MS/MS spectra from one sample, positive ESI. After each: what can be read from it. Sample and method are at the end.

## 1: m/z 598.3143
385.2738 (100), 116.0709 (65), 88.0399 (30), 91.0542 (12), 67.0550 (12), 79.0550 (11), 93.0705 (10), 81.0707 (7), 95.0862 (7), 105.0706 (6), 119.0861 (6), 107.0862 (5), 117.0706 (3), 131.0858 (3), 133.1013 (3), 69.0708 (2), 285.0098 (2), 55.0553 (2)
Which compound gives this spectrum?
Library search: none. Formula candidates: C30H49NO9P+, score 0.48. Fragments with one fitting formula: 119.0861 C9H11+, 116.0709 C5H10NO2+, 105.0706 C8H9+, 95.0862 C7H11+, 93.0705 C7H9+, 91.0542 C7H7+, 88.0399 C3H6NO2+, 81.0707 C6H9+, 79.0550 C6H7+, 67.0550 C5H7+. tR 18.0 min.

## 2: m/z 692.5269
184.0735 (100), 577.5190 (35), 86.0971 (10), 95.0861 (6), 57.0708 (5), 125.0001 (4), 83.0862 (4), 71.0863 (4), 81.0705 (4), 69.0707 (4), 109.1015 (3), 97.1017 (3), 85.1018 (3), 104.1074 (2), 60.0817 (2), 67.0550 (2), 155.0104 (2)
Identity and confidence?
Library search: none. Formula: undetermined. Fragments with one fitting formula: 95.0861 C7H11+, 86.0971 C5H12N+. tR 18.0 min.

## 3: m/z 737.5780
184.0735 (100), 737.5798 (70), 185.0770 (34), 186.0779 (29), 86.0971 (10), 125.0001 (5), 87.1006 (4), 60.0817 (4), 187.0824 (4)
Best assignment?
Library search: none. Formula candidates: C39H82N2O8P+, score 0.17. Fragments with one fitting formula: 86.0971 C5H12N+. tR 18.0 min.

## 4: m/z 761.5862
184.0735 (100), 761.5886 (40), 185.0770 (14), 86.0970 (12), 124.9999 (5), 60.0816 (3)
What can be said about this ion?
Probably PC 34:1, C42H82NO8P, as [M+H]+. The selected precursor is its M+1 isotope peak. Estimated probability 0.76. tR 18.0 min.

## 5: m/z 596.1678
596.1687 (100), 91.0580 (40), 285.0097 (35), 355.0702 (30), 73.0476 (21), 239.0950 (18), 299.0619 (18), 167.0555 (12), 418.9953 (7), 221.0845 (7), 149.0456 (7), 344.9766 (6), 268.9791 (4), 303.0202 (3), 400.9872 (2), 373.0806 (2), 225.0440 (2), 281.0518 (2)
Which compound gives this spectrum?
Reads as siloxane background ion. Estimated probability 0.95. tR 18.0 min.

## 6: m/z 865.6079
605.5504 (100), 116.0709 (52, C5H10NO2+), 88.0399 (24, C3H6NO2+), 95.0861 (16, C7H11+), 635.5400 (12), 81.0706 (11, C6H9+), 69.0707 (9, C5H9+), 83.0862 (9, C6H11+), 71.0863 (8, C5H11+), 67.0551 (8, C5H7+), 109.1015 (8, C8H13+), 97.1017 (7, C7H13+), 366.3362 (6), 580.3033 (6, C30H47NO8P+), 85.1018 (6, C6H13+), 121.1015 (5, C9H13+), 93.0705 (4), 135.1169 (4)
Which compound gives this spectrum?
Ion formula probably C48H86N2O9P+. Another ion of the same compound would help confirm this. Estimated probability 0.60. tR 18.0 min.

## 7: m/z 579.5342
579.5344 (100, precursor), 57.0708 (23, C4H9+), 71.0863 (19, C5H11+), 95.0861 (12, C7H11+), 85.1018 (11, C6H13+), 81.0706 (9, C6H9+), 109.1015 (7, C8H13+), 83.0862 (6, C6H11+), 97.1017 (6, C7H13+), 67.0551 (5, C5H7+), 69.0707 (5, C5H9+), 55.0552 (3, C4H7+), 123.1171 (2, C9H15+), 111.1170 (1, C8H15+), 137.1324 (1)
What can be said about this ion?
Ion C37H71O4+, likely [M+H-H2O]+ of C37H72O5; structure open. Estimated probability 0.86. tR 18.0 min.

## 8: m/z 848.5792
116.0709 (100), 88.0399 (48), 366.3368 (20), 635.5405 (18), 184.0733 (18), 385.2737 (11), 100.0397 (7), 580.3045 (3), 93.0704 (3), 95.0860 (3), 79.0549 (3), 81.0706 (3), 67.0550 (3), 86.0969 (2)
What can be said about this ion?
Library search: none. Formula: undetermined. Fragments with one fitting formula: 116.0709 C5H10NO2+, 100.0397 C4H6NO2+, 88.0399 C3H6NO2+. tR 18.0 min.

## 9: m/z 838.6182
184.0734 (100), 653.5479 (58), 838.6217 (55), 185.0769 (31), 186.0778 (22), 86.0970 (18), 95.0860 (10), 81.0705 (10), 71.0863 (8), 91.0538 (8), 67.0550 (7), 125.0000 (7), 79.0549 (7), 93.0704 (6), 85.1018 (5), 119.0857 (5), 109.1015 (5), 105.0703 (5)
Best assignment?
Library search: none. Formula: undetermined. Fragments with one fitting formula: 119.0857 C9H11+, 109.1015 C8H13+, 105.0703 C8H9+, 95.0860 C7H11+, 93.0704 C7H9+, 86.0970 C5H12N+, 85.1018 C6H13+, 81.0705 C6H9+, 79.0549 C6H7+, 71.0863 C5H11+, 67.0550 C5H7+. tR 18.0 min.

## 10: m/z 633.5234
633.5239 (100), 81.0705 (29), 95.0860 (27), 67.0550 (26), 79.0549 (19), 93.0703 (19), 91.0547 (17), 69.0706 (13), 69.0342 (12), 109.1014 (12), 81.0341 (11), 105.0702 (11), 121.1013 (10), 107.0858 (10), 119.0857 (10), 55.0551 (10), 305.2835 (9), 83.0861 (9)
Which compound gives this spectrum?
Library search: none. Formula candidates: C43H69O3+, score 0.85. Top candidate: [M+H]+ of C43H68O3. Under C43H69O3+: fragments: 121.1013 C9H13+, 119.0857 C9H11+, 109.1014 C8H13+, 107.0858 C8H11+, 105.0702 C8H9+, 95.0860 C7H11+, 93.0703 C7H9+, 91.0547 C7H7+, 83.0861 C6H11+, 81.0705 C6H9+, 81.0341 C5H5O+, 79.0549 C6H7+, 69.0706 C5H9+, 69.0342 C4H5O+, 67.0550 C5H7+, 55.0551 C4H7+. tR 18.0 min.

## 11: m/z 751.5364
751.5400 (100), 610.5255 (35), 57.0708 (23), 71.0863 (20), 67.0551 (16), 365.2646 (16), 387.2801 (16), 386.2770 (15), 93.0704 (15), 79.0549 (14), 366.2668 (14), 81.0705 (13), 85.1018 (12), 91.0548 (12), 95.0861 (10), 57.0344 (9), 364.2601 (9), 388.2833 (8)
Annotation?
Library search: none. Formula: undetermined. Fragments with one fitting formula: 95.0861 C7H11+, 93.0704 C7H9+, 91.0548 C7H7+, 85.1018 C6H13+, 81.0705 C6H9+, 79.0549 C6H7+, 71.0863 C5H11+, 67.0551 C5H7+, 57.0708 C4H9+, 57.0344 C3H5O+. tR 18.0 min.

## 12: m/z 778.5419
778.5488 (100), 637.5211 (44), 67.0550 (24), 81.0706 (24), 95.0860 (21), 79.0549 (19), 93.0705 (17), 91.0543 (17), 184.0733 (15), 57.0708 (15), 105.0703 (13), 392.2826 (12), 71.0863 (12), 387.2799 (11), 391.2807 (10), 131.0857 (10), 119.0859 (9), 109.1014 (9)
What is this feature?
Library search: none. Formula: undetermined. Fragments with one fitting formula: 131.0857 C10H11+, 119.0859 C9H11+, 109.1014 C8H13+, 105.0703 C8H9+, 95.0860 C7H11+, 93.0705 C7H9+, 91.0543 C7H7+, 81.0706 C6H9+, 79.0549 C6H7+, 71.0863 C5H11+, 67.0550 C5H7+, 57.0708 C4H9+. tR 18.0 min.

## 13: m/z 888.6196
262.2529 (100, C18H32N+), 790.6556 (98), 264.2685 (92, C18H34N+), 808.6663 (23, C48H90NO8+), 184.0733 (21), 628.6038 (17, C42H78NO2+), 280.2635 (11, C18H34NO+), 250.2529 (10), 646.6140 (10, C42H80NO3+), 252.2687 (9, C17H34N+), 282.2792 (9, C18H36NO+), 870.6136 (4), 81.0705 (4), 95.0860 (4), 185.0769 (4), 610.5924 (3), 86.0970 (3), 67.0550 (3)
Annotation?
A weak lead: SHexCer 42:3;O2, C48H89NO11S, [M+H]+. Estimated probability 0.91. tR 18.0 min.

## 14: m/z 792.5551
792.5538 (100, precursor), 651.5345 (84), 184.0732 (41), 95.0861 (31, C7H11+), 81.0706 (30, C6H9+), 67.0550 (25, C5H7+), 69.0707 (23, C5H9+), 91.0548 (22, C7H7+), 93.0704 (20, C7H9+), 79.0549 (17, C6H7+), 109.1015 (17, C8H13+), 83.0862 (16, C6H11+), 105.0703 (16, C8H9+), 119.0857 (12, C9H11+), 121.1013 (12, C9H13+), 107.0859 (12, C8H11+), 97.1017 (12, C7H13+), 133.1013 (11, C10H13+)
Best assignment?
Ion formula probably C45H79NO8P+. Estimated probability 0.85. tR 18.1 min.

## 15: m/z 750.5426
750.5430 (100, precursor), 390.2764 (71), 361.2733 (58), 81.0705 (29, C6H9+), 95.0860 (27, C7H11+), 67.0550 (27, C5H7+), 93.0704 (25, C7H9+), 91.0547 (25, C7H7+), 609.5240 (23), 79.0549 (22, C6H7+), 119.0857 (21, C9H11+), 105.0702 (17, C8H9+), 292.2996 (17), 133.1012 (14, C10H13+), 107.0858 (13, C8H11+), 69.0706 (12, C5H9+), 121.1013 (12, C9H13+), 484.2824 (11, C25H43NO6P+)
Best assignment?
Composition C43H77NO7P+; not identified further. Estimated probability 1.00. tR 18.2 min.

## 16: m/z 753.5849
391.2799 (100), 392.2828 (94), 81.0705 (82, C6H9+), 67.0550 (81, C5H7+), 363.2800 (80), 362.2769 (78), 95.0860 (74, C7H11+), 612.5353 (68), 91.0547 (66, C7H7+), 79.0549 (65, C6H7+), 93.0704 (62, C7H9+), 119.0857 (49, C9H11+), 390.2759 (45, C18H42NNaO4P+), 105.0703 (43, C8H9+), 69.0707 (42, C5H9+), 393.2852 (41), 364.2824 (37), 82.0739 (37)
Best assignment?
Ion formula probably C41H83N2NaO6P+. A better scan would help confirm this. Estimated probability 0.62. tR 18.2 min.

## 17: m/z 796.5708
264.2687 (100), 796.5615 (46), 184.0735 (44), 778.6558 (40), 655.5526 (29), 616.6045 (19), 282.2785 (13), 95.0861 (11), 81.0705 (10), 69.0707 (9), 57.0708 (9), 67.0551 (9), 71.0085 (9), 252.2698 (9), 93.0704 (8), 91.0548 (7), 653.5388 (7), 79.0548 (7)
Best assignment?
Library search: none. Formula: undetermined. Neutral losses: C2H8NO4P to 655.5526. Fragments with one fitting formula: 95.0861 C7H11+, 93.0704 C7H9+, 91.0548 C7H7+, 81.0705 C6H9+, 79.0548 C6H7+, 69.0707 C5H9+, 67.0551 C5H7+. tR 18.3 min.

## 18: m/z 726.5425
264.2687 (100, C18H34N+), 252.2685 (19), 585.5240 (17), 57.0708 (13, C4H9+), 71.0863 (11, C5H11+), 282.2790 (7), 85.1018 (7, C6H13+), 546.5248 (6, C36H68NO2+), 81.0705 (4, C6H9+), 57.0344 (4, C3H5O+), 95.0861 (4, C7H11+), 67.0550 (4), 69.0707 (3), 83.0862 (3), 121.1014 (3), 93.0704 (2), 97.1016 (2), 109.1015 (2)
Which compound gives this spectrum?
Probably PE O-36:4, C41H76NO7P, as [M+H]+. Estimated probability 0.76. tR 18.3 min.

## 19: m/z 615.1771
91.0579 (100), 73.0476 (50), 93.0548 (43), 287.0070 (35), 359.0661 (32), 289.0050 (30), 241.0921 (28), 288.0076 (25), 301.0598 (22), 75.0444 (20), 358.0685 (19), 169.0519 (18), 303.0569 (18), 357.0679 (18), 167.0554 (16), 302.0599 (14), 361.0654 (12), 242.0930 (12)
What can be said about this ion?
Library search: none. Formula: undetermined. Fragments with one fitting formula: 93.0548 C3H9O3+, 75.0444 C3H7O2+. tR 18.3 min.

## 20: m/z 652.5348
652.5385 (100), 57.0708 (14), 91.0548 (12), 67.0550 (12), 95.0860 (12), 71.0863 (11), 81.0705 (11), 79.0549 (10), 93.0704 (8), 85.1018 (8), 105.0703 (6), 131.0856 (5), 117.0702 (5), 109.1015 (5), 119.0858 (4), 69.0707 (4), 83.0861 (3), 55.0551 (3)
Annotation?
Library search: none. Formula candidates: C35H74NO9+, score 0.36. Fragments with one fitting formula: 131.0856 C10H11+, 119.0858 C9H11+, 117.0702 C9H9+, 109.1015 C8H13+, 105.0703 C8H9+, 95.0860 C7H11+, 93.0704 C7H9+, 91.0548 C7H7+, 85.1018 C6H13+, 83.0861 C6H11+, 81.0705 C6H9+, 79.0549 C6H7+, 71.0863 C5H11+, 69.0707 C5H9+, 67.0550 C5H7+, 57.0708 C4H9+, 55.0551 C4H7+. tR 18.3 min.

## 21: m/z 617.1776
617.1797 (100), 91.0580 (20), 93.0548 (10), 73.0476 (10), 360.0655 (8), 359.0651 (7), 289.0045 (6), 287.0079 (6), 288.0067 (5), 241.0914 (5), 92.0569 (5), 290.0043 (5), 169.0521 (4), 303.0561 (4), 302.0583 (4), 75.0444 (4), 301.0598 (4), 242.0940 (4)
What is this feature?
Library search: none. Formula: undetermined. Fragments with one fitting formula: 93.0548 C3H9O3+, 75.0444 C3H7O2+. tR 18.3 min.

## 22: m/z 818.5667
818.5690 (100, precursor), 677.5505 (89), 95.0861 (26, C7H11+), 81.0705 (25, C6H9+), 67.0550 (24, C5H7+), 184.0734 (24), 69.0713 (19), 79.0549 (17, C6H7+), 83.0862 (17, C6H11+), 93.0704 (17, C7H9+), 91.0557 (16), 97.1016 (13, C7H13+), 131.0857 (12, C10H11+), 105.0703 (12, C8H9+), 109.1016 (12, C8H13+), 119.0859 (9, C9H11+), 117.0701 (9, C9H9+), 107.0860 (8, C8H11+)
Best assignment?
Composition C47H81NO8P+; not identified further. Estimated probability 0.96. tR 18.3 min.

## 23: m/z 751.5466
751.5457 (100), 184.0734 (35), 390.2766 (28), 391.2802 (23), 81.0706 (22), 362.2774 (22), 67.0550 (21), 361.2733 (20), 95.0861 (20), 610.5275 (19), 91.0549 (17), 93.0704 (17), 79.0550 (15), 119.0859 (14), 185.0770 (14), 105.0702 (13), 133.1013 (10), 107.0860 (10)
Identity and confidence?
Composition C43H77NO7P+; not identified further. The selected precursor is its M+1 isotope peak. Estimated probability 0.97. tR 18.4 min.

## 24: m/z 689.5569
548.5401 (100, C36H70NO2+), 264.2686 (85, C18H34N+), 689.5588 (77, precursor), 530.5294 (40), 308.2949 (35, C20H38NO+), 69.0707 (15, C5H9+), 671.5497 (14, C38H76N2O5P+), 97.1016 (13, C7H13+), 95.0861 (12, C7H11+), 81.0705 (12, C6H9+), 83.0862 (11, C6H11+), 67.0551 (11, C5H7+), 121.1013 (10, C9H13+), 93.0705 (10, C7H9+), 79.0550 (8, C6H7+), 135.1168 (7, C10H15+), 55.0552 (7, C4H7+), 57.0707 (7, C4H9+)
Best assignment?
A weak lead: PE-Cer 36:1;O2, C38H77N2O6P, [M+H]+. Estimated probability 0.54. tR 18.4 min.

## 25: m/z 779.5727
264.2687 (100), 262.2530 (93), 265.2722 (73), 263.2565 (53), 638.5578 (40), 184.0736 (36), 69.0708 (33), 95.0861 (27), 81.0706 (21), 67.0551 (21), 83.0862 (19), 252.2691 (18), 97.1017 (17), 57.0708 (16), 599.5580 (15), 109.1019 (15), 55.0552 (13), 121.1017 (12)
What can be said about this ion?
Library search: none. Formula: undetermined. Neutral losses: C2H8NO4P to 638.5578. Fragments with one fitting formula: 121.1017 C9H13+, 109.1019 C8H13+, 97.1017 C7H13+, 95.0861 C7H11+, 83.0862 C6H11+, 81.0706 C6H9+, 69.0708 C5H9+, 67.0551 C5H7+, 57.0708 C4H9+. tR 18.4 min.

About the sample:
Organism: Mus musculus
Mass spectrometer: Q Exactive
Study design: LC-MS/MS data from mouse whole brain lipid extracts and lipid standard mixes were acquired to support FDR-controlled metabolite annotation for imaging mass spectrometry. The runs differ mainly in collision energy and sample type (brain extract vs standard mix).
Sample metadata: extract: chloroform lipid extract, 3x diluted; method: reverse phase LC, Q Exactive, positive mode; genotype: wild type; material: whole brain
Data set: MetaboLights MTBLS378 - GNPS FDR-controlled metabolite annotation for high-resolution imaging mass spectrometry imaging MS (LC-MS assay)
Keywords: GNPS Metabolomics MetaboLights
Accession: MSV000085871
